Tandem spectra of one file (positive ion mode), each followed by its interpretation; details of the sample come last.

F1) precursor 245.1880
peaks = {86.0960: (100, "C5H12N+"), 87.0988: 5, 132.1031: (5, "C6H14NO2+"), 199.1836: 4, 245.1878: (98, "C12H25N2O3+ (precursor)")}
Call: Tentatively H-Leu-Ile-OH, CCC(C)C(NC(=O)C(N)CC(C)C)C(=O)O or a related isomer (C12H24N2O3, [M+H]+). Likely class: Carboxylic acids and derivatives. tR 2.1 min.
Structure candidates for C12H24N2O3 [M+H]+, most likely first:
Isoleucylisoleucine, CCC(C)C(N)C(=O)NC(C(=O)O)C(C)CC, p=6%
Leucylleucine, CC(C)CC(N)C(=O)NC(CC(C)C)C(=O)O, p=5%
H-Leu-Ile-OH, CCC(C)C(NC(=O)C(N)CC(C)C)C(=O)O, p=5%
H-Ile-Leu-OH, CCC(C)C(N)C(=O)NC(CC(C)C)C(=O)O, p=4%
none of these, p=80%

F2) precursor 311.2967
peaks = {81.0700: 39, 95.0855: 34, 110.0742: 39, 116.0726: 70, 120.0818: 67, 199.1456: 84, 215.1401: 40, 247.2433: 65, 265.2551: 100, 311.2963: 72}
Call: Losses from the precursor: C2H6O to 265.2551. No confident formula. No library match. tR 2.1 min.

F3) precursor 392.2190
peaks = {86.0968: (10, "C5H12N+"), 116.0716: (27, "C5H10NO2+"), 120.0810: (22, "C8H10N+"), 136.0763: (64, "C8H10NO+"), 245.1176: (14, "C15H17O3+"), 249.1620: 27, 260.1334: 27, 277.1560: (35, "C15H21N2O3+"), 390.1914: 10, 392.2188: (100, "C20H30N3O5+ (precursor)")}
Call: Ion C20H30N3O5+, likely [M+H]+ of C20H29N3O5; structure open. This scan alone may not settle the call. tR 2.2 min.

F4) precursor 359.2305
peaks = {86.0956: (90, "C5H12N+"), 116.0705: (57, "C5H10NO2+"), 118.0872: (61, "C5H12NO2+"), 132.1025: (50, "C6H14NO2+"), 183.1140: (59, "C9H15N2O2+"), 197.1299: (64, "C10H17N2O2+"), 227.1065: 50, 341.2178: (51, "C16H29N4O4+ (H2O lost)"), 357.2180: 71, 359.2254: 100}
Call: Ion C16H31N4O5+, likely [M+H]+ of C16H30N4O5; structure open. tR 2.2 min.

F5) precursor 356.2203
peaks = {86.0968: (20, "C5H12N+"), 116.0720: (27, "C5H10NO2+"), 132.1028: (15, "C6H14NO2+"), 183.1145: (21, "C9H15N2O2+"), 197.1306: (23, "C10H17N2O2+"), 215.1412: 25, 227.1046: 27, 228.1402: (15, "C15H18NO+"), 341.2242: 25, 356.2204: (100, "C17H30N3O5+ (precursor)")}
Call: Ion formula probably C17H30N3O5+. This scan alone may not settle the call. tR 2.2 min.

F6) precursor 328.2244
peaks = {86.0969: (28, "C5H12N+"), 116.0711: (100, "C5H10NO2+"), 120.0816: (27, "C8H10N+"), 183.1512: (30, "C10H19N2O+"), 185.1667: (34, "C10H21N2O+"), 196.1367: 47, 213.1621: (68, "C11H21N2O2+"), 326.1744: 40, 326.2057: 27, 328.2260: (92, "C16H30N3O4+ (precursor)")}
Call: Tentatively Ile-Val-Pro, CCC(C)C(N)C(=O)NC(C(=O)N1CCCC1C(=O)O)C(C)C or a related isomer (C16H29N3O4, [M+H]+). tR 2.2 min.
Structure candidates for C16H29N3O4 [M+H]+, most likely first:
Leu-Val-Pro, CC(C)CC(N)C(=O)NC(C(=O)N1CCCC1C(=O)O)C(C)C, p=6%
Ile-Val-Pro, CCC(C)C(N)C(=O)NC(C(=O)N1CCCC1C(=O)O)C(C)C, p=6%
none of these, p=88%

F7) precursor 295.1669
peaks = {84.0792: (6, "C5H10N+"), 86.0967: (15, "C5H12N+"), 120.0835: 15, 129.1011: (11, "C6H13N2O+"), 132.1083: 8, 136.0769: (100, "C8H10NO+"), 137.0836: 11, 165.1064: 5, 185.1292: 4, 295.1657: (53, "C15H23N2O4+ (precursor)")}
Call: Likely H-Tyr-Ile-OH, CCC(C)C(NC(=O)C(N)Cc1ccc(O)cc1)C(=O)O or a close isomer (C15H22N2O4, [M+H]+). tR 2.2 min.
Structure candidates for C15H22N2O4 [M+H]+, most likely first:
H-Tyr-Ile-OH, CCC(C)C(NC(=O)C(N)Cc1ccc(O)cc1)C(=O)O, p=15%
H-Tyr-Leu-OH, CC(C)CC(NC(=O)C(N)Cc1ccc(O)cc1)C(=O)O, p=9%
none of these, p=76%

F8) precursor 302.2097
peaks = {86.0962: (69, "C5H12N+"), 118.0849: (11, "C5H12NO2+"), 129.1039: (11, "C6H13N2O+"), 132.1042: (11, "C6H14NO2+"), 157.1341: (100, "C8H17N2O+"), 158.1366: 14, 185.1302: (89, "C9H17N2O2+"), 186.1354: 16, 231.1746: 11, 302.2070: (20, "C14H28N3O4+ (precursor)")}
Call: Tentatively Ala-Ile-Val, CCC(C)C(NC(=O)C(C)N)C(=O)NC(C(=O)O)C(C)C or a related isomer (C14H27N3O4, [M+H]+). tR 2.2 min.
Structure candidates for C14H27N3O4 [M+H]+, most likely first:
Ala-Ile-Val, CCC(C)C(NC(=O)C(C)N)C(=O)NC(C(=O)O)C(C)C, p=53%
Ala-Leu-Val, CC(C)CC(NC(=O)C(C)N)C(=O)NC(C(=O)O)C(C)C, p=6%
none of these, p=41%

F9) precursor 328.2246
peaks = {116.0711: (45, "C5H10NO2+"), 120.0815: (24, "C8H10N+"), 185.1663: (23, "C10H21N2O+"), 196.1348: (17, "C11H18NO2+"), 213.1625: (50, "C11H21N2O2+"), 215.1404: (15, "C10H19N2O3+"), 280.1669: (17, "C14H22N3O3+ (C2H8O lost)"), 326.1726: 35, 326.2084: 19, 328.2251: (100, "C16H30N3O4+ (precursor)")}
Call: Tentatively Ile-Val-Pro, CCC(C)C(N)C(=O)NC(C(=O)N1CCCC1C(=O)O)C(C)C or a related isomer (C16H29N3O4, [M+H]+). tR 2.2 min.
Structure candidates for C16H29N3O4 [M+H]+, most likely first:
Leu-Val-Pro, CC(C)CC(N)C(=O)NC(C(=O)N1CCCC1C(=O)O)C(C)C, p=6%
Ile-Val-Pro, CCC(C)C(N)C(=O)NC(C(=O)N1CCCC1C(=O)O)C(C)C, p=6%
none of these, p=88%

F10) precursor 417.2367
peaks = {86.0959: (46, "C5H12N+"), 136.0754: (23, "C8H10NO+"), 141.0668: (23, "C6H9N2O2+"), 186.0886: (26, "C7H12N3O3+"), 187.1090: (25, "C8H15N2O3+"), 215.1413: 100, 247.1190: (23, "C11H19O6+"), 286.1430: 21, 415.2158: 35, 417.2370: (94, "C18H33N4O7+ (precursor)")}
Call: Ion C18H33N4O7+, likely [M+H]+ of C18H32N4O7; structure open. This scan alone may not settle the call. tR 2.2 min.

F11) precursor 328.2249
peaks = {86.0962: (24, "C5H12N+"), 116.0721: (65, "C5H10NO2+"), 120.0821: (24, "C8H10N+"), 183.1516: (24, "C10H19N2O+"), 185.1668: (30, "C10H21N2O+"), 211.1467: (21, "C11H19N2O2+"), 213.1628: (57, "C11H21N2O2+"), 215.1402: (24, "C10H19N2O3+"), 326.2077: 21, 328.2240: (100, "C16H30N3O4+ (precursor)")}
Call: Ion C16H30N3O4+, likely [M+H]+ of C16H29N3O4; structure open. tR 2.2 min.
Structure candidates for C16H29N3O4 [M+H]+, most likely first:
Val-Ile-Pro, CCC(C)C(NC(=O)C(N)C(C)C)C(=O)N1CCCC1C(=O)O, p=14%
Ile-Val-Pro, CCC(C)C(N)C(=O)NC(C(=O)N1CCCC1C(=O)O)C(C)C, p=14%
Val-Leu-Pro, CC(C)CC(NC(=O)C(N)C(C)C)C(=O)N1CCCC1C(=O)O, p=13%
Leu-Val-Pro, CC(C)CC(N)C(=O)NC(C(=O)N1CCCC1C(=O)O)C(C)C, p=11%
none of these, p=48%

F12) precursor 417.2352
peaks = {86.0948: (43, "C5H12N+"), 116.0699: (50, "C5H10NO2+"), 132.1025: (36, "C6H14NO2+"), 183.0793: 36, 201.1285: (37, "C14H17O+"), 215.1404: (100, "C10H19N2O3+"), 247.1132: 38, 415.2184: 43, 415.2510: 40, 417.2369: (82, "C18H33N4O7+ (precursor)")}
Call: Ion C18H33N4O7+, likely [M+H]+ of C18H32N4O7; structure open. This scan alone may not settle the call. tR 2.2 min.

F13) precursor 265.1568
peaks = {86.0935: 18, 112.0320: 10, 116.0703: (41, "C5H10NO2+"), 117.0735: 12, 120.0811: (100, "C8H10N+"), 121.0843: 17, 135.1200: 11, 166.0908: 21, 175.0761: (11, "C11H11O2+ (C3H10N2O lost)"), 265.1581: (82, "C14H21N2O3+ (precursor)")}
Call: Ion C14H21N2O3+, likely [M+H]+ of C14H20N2O3; structure open. tR 2.3 min.

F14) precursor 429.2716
peaks = {86.0963: (38, "C5H12N+"), 183.1492: (24, "C10H19N2O+"), 187.1086: (16, "C8H15N2O3+"), 211.1463: 29, 215.1408: (100, "C10H19N2O3+"), 217.1191: (16, "C9H17N2O4+"), 229.1546: (15, "C11H21N2O3+"), 314.1737: 14, 427.2680: 18, 429.2708: (92, "C20H37N4O6+ (precursor)")}
Call: Ion formula probably C20H37N4O6+. This scan alone may not settle the call. tR 2.3 min.

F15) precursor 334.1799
peaks = {86.0958: (25, "C5H12N+"), 101.0714: (14, "C4H9N2O+"), 128.1101: 21, 173.1300: (100, "C8H17N2O2+"), 185.1289: (19, "C9H17N2O2+"), 187.1396: 17, 201.1252: (87, "C9H17N2O3+"), 229.1578: 12, 332.2210: 14, 334.1799: (24, "C17H24N3O4+ (precursor)")}
Call: Ion C17H24N3O4+, likely [M+H]+ of C17H23N3O4; structure open. This scan alone may not settle the call. tR 2.3 min.

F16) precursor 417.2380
peaks = {86.0962: (97, "C5H12N+"), 129.1016: (30, "C6H13N2O+"), 186.0897: 41, 215.1396: (37, "C10H19N2O3+"), 229.1197: (33, "C10H17N2O4+"), 231.1736: 47, 285.1605: (31, "C17H21N2O2+"), 300.1567: (41, "C13H22N3O5+"), 415.2283: 35, 417.2327: (100, "C18H33N4O7+ (precursor)")}
Call: Ion formula probably C18H33N4O7+. This scan alone may not settle the call. tR 2.3 min.

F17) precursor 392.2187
peaks = {86.0958: (64, "C5H12N+"), 116.0719: (100, "C5H10NO2+"), 120.0814: (54, "C8H10N+"), 136.0766: (74, "C8H10NO+"), 215.1381: (33, "C10H19N2O3+"), 245.1182: (20, "C15H17O3+"), 249.1628: 23, 277.1544: (52, "C15H21N2O3+"), 279.1346: (33, "C14H19N2O4+"), 390.2226: 25}
Call: Ion C20H30N3O5+, likely [M+H]+ of C20H29N3O5; structure open. This scan alone may not settle the call. tR 2.3 min.

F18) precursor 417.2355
peaks = {86.0963: (100, "C5H12N+"), 186.0923: (15, "C12H12NO+"), 201.1241: (21, "C9H17N2O3+"), 215.1388: (20, "C10H19N2O3+"), 229.1213: 22, 231.1710: (30, "C11H23N2O3+"), 300.1572: (29, "C13H22N3O5+"), 409.2193: 17, 415.2243: 28, 417.2338: (64, "C18H33N4O7+ (precursor)")}
Call: Ion C18H33N4O7+, likely [M+H]+ of C18H32N4O7; structure open. This scan alone may not settle the call. tR 2.3 min.

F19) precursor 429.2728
peaks = {86.0964: (21, "C5H12N+"), 116.0715: (17, "C5H10NO2+"), 167.1552: (11, "C10H19N2+"), 195.1537: 15, 213.1616: (12, "C11H21N2O2+"), 215.1403: (25, "C10H19N2O3+"), 217.1210: 18, 314.2112: 13, 427.2055: 10, 429.2743: (100, "C20H37N4O6+ (precursor)")}
Call: Ion formula C20H37N4O6+; adduct and structure open. This scan alone may not settle the call. tR 2.3 min.

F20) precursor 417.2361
peaks = {86.0955: (100, "C5H12N+"), 130.0909: 20, 136.0756: (44, "C8H10NO+"), 187.0781: (36, "C12H11O2+"), 201.1242: (37, "C9H17N2O3+"), 215.1413: 28, 231.1718: (68, "C11H23N2O3+"), 300.1601: 51, 415.2236: 30, 417.2408: 63}
Call: Ion C18H33N4O7+, likely [M+H]+ of C18H32N4O7; structure open. This scan alone may not settle the call. tR 2.3 min.

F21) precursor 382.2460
peaks = {86.0962: (37, "C5H12N+"), 110.0717: (52, "C5H8N3+"), 136.0774: (70, "C8H10NO+"), 201.1264: 21, 223.1577: 34, 235.1460: (40, "C13H19N2O2+"), 251.1510: (29, "C12H19N4O2+"), 263.1414: (54, "C14H19N2O3+"), 380.2263: 32, 382.2481: (100, "C18H32N5O4+ (precursor)")}
Call: Ion C18H32N5O4+, likely [M+H]+ of C18H31N5O4; structure open. This scan alone may not settle the call. tR 2.3 min.
Structure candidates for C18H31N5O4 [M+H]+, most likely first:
CC(C)CC(NC(=O)C(CC(C)C)NC(=O)C(N)Cc1cnc[nH]1)C(=O)O, p=11%
CCC(C)C(NC(=O)C(CC(C)C)NC(=O)C(N)Cc1cnc[nH]1)C(=O)O, p=6%
CCC(C)C(NC(=O)C(NC(=O)C(N)Cc1cnc[nH]1)C(C)CC)C(=O)O, p=6%
CCC(C)C(NC(=O)C(N)Cc1cnc[nH]1)C(=O)NC(CC(C)C)C(=O)O, p=4%
none of these, p=73%

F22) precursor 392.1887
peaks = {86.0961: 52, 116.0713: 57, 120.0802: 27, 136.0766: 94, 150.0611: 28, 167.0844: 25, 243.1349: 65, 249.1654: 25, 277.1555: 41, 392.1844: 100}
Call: Small ions: 116.0713 C5H10NO2+, 86.0961 C5H12N+. Possible markers: 86.0961 (leucine or isoleucine immonium). No confident formula. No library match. tR 2.3 min.

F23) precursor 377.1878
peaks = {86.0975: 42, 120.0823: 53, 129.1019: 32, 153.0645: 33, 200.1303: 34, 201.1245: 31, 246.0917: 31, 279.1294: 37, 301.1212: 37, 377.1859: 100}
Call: Small ions: 86.0975 C5H12N+. Possible markers: 86.0975 (leucine or isoleucine immonium). Tentative formulas, best first: C15H29N4O5S+, score 0.31. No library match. tR 2.3 min.

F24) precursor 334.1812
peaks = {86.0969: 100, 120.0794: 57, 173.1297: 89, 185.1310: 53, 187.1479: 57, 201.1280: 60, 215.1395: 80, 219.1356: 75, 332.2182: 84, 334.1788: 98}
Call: Small ions: 86.0969 C5H12N+. Possible markers: 86.0969 (leucine or isoleucine immonium). No confident formula. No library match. tR 2.3 min.

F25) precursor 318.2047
peaks = {86.0965: (63, "C5H12N+"), 116.0712: (74, "C5H10NO2+"), 143.1185: (66, "C7H15N2O+"), 159.1128: (100, "C7H15N2O2+"), 171.1136: (26, "C8H15N2O2+"), 173.1287: (81, "C8H17N2O2+"), 187.1082: (45, "C8H15N2O3+"), 189.0694: 24, 201.1276: 68, 318.2043: (87, "C14H28N3O5+ (precursor)")}
Call: Ion formula probably C14H28N3O5+. tR 2.3 min.
Structure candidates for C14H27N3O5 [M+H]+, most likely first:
Ser-Val-Ile, CCC(C)C(NC(=O)C(NC(=O)C(N)CO)C(C)C)C(=O)O, p=31%
Val-Ser-Ile, CCC(C)C(NC(=O)C(CO)NC(=O)C(N)C(C)C)C(=O)O, p=5%
Ser-Leu-Val, CC(C)CC(NC(=O)C(N)CO)C(=O)NC(C(=O)O)C(C)C, p=4%
Leu-Ser-Val, CC(C)CC(N)C(=O)NC(CO)C(=O)NC(C(=O)O)C(C)C, p=4%
Ser-Val-Leu, CC(C)CC(NC(=O)C(NC(=O)C(N)CO)C(C)C)C(=O)O, p=4%
none of these, p=52%

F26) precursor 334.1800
peaks = {86.0962: (100, "C5H12N+"), 116.0701: (42, "C5H10NO2+"), 120.0811: (49, "C8H10N+"), 129.1024: (40, "C6H13N2O+"), 157.1355: (39, "C8H17N2O+"), 173.1318: (64, "C13H17+"), 201.1257: 49, 215.1408: (68, "C10H19N2O3+"), 219.1358: (54, "C9H19N2O4+"), 334.1767: (60, "C17H24N3O4+ (precursor)")}
Call: Ion formula probably C17H24N3O4+. This scan alone may not settle the call. tR 2.4 min.

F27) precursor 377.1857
peaks = {86.0958: (100, "C5H12N+"), 104.0526: 51, 136.0776: (76, "C8H10NO+"), 143.1190: (49, "C7H15N2O+"), 212.1071: (41, "C14H14NO+"), 235.1461: (57, "C13H19N2O2+"), 259.1656: 87, 263.1425: 44, 323.1940: 41, 377.1841: (97, "C18H25N4O5+ (precursor)")}
Call: Ion formula probably C18H25N4O5+. This ion alone may not settle the call. tR 2.4 min.

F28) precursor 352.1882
peaks = {86.0977: (24, "C5H12N+"), 120.0841: 20, 136.0771: (100, "C8H10NO+"), 143.0805: (22, "C6H11N2O2+"), 191.0858: (26, "C15H11+"), 193.0987: (71, "C10H13N2O2+"), 219.0822: (21, "C16H11O+"), 221.0935: (32, "C11H13N2O3+"), 350.1724: 23, 352.1921: 31}
Call: Ion C17H26N3O5+, likely [M+H]+ of C17H25N3O5; structure open. This scan alone may not settle the call. tR 2.4 min.

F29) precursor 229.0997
peaks = {86.0956: 17, 112.0923: 8, 116.0665: 6, 129.1012: 10, 142.0685: 8, 183.0921: (92, "C12H11N2+ (CH2O2 lost)"), 184.0952: 8, 184.1554: 7, 219.1439: 6, 229.1007: 100}
Call: [M+H]+ of C13H12N2O2; best candidate, uncertain: CC1=NC(C(=O)O)Cc2c1[nH]c1ccccc21. This scan alone may not settle the call. tR 2.4 min.
Structure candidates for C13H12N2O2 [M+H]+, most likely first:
CC1=NC(C(=O)O)Cc2c1[nH]c1ccccc21, p=67%
none of these, p=33%

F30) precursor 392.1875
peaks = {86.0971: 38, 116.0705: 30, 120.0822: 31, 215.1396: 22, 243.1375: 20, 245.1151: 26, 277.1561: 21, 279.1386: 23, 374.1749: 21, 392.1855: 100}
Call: Losses from the precursor: H2O to 374.1749. Small ions: 116.0705 C5H10NO2+, 86.0971 C5H12N+. Possible markers: 86.0971 (leucine or isoleucine immonium). Tentative formulas, best first: C19H26N3O6+, score 0.09. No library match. tR 2.4 min.

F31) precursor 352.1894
peaks = {86.0968: (61, "C5H12N+"), 120.0824: (25, "C8H10N+"), 136.0765: (40, "C8H10NO+"), 143.0827: (38, "C6H11N2O2+"), 191.0862: (36, "C15H11+"), 193.0992: (100, "C10H13N2O2+"), 219.0814: (47, "C16H11O+"), 219.1514: (25, "C13H19N2O+"), 221.0953: 99, 350.1735: 53}
Call: Ion formula probably C17H26N3O5+. tR 2.4 min.
Structure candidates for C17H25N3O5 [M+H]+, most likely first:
Gly-Leu-Tyr, CC(C)CC(NC(=O)CN)C(=O)NC(Cc1ccc(O)cc1)C(=O)O, p=7%
Gly-Tyr-Ile, CCC(C)C(NC(=O)C(Cc1ccc(O)cc1)NC(=O)CN)C(=O)O, p=7%
Gly-Tyr-Leu, CC(C)CC(NC(=O)C(Cc1ccc(O)cc1)NC(=O)CN)C(=O)O, p=6%
Tyr-Gly-Ile, CCC(C)C(NC(=O)CNC(=O)C(N)Cc1ccc(O)cc1)C(=O)O, p=6%
none of these, p=74%

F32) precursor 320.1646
peaks = {86.0964: (100, "C5H12N+"), 116.0690: 64, 132.1032: (41, "C6H14NO2+"), 150.0607: 27, 159.1124: (35, "C7H15N2O2+"), 173.1309: (28, "C8H17N2O2+"), 201.1203: 45, 263.1413: (28, "C14H19N2O3+ (C2H3NO lost)"), 318.2039: 41, 320.1692: 50}
Call: Ion C16H22N3O4+, likely [M+H]+ of C16H21N3O4; structure open. This scan alone may not settle the call. tR 2.4 min.
Structure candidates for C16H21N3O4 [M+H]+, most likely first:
Gly-Phe-Pro, NCC(=O)NC(Cc1ccccc1)C(=O)N1CCCC1C(=O)O, p=8%
Gly-Pro-Phe, NCC(=O)N1CCCC1C(=O)NC(Cc1ccccc1)C(=O)O, p=8%
none of these, p=84%

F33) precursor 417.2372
peaks = {86.0949: (84, "C5H12N+"), 120.0806: (49, "C8H10N+"), 143.1185: (47, "C7H15N2O+"), 185.1298: (52, "C9H17N2O2+"), 201.1239: (56, "C9H17N2O3+"), 231.1764: (82, "C16H23O+"), 286.1393: (47, "C12H20N3O5+"), 300.1599: 64, 415.2498: 100, 417.2342: (80, "C18H33N4O7+ (precursor)")}
Call: Ion C18H33N4O7+, likely [M+H]+ of C18H32N4O7; structure open. This scan alone may not settle the call. tR 2.4 min.

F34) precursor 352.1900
peaks = {86.0958: (100, "C5H12N+"), 116.0704: (28, "C5H10NO2+"), 120.0808: (48, "C8H10N+"), 136.0784: 80, 143.0826: (45, "C6H11N2O2+"), 193.0974: (66, "C10H13N2O2+"), 201.1253: (43, "C9H17N2O3+"), 221.0972: (64, "C16H13O+"), 244.1664: (39, "C11H22N3O3+"), 350.1847: 27}
Call: Ion C17H26N3O5+, likely [M+H]+ of C17H25N3O5; structure open. This scan alone may not settle the call. tR 2.4 min.

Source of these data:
Organism or sample type: Mus musculus
Instrument: maXis
Preparation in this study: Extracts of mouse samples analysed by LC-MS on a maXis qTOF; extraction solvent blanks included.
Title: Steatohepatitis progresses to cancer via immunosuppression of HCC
